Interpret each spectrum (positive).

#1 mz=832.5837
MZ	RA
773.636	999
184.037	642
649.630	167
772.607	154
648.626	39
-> Tentative composition C48H83NO8P+. Some main peaks are unassigned, so the spectrum may be mixed. RT 3212 s.

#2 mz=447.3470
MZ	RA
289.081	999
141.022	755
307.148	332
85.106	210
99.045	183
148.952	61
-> Tentative composition C28H47O4+. This scan alone may not settle the call. Some main peaks are unassigned, so the spectrum may be mixed. RT 3229 s.

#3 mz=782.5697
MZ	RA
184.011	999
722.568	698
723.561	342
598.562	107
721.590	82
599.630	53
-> Tentative composition C44H81NO8P+. RT 3228 s.

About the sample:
Sample origin: Homo sapiens
MS platform: LTQ Orbitrap Velos
Time: 24 hours
Material: Calu-3 2B4 cells
Treatment: MERS-CoV delta16 mutant infection
Method: lipidomics, positive mode
Title: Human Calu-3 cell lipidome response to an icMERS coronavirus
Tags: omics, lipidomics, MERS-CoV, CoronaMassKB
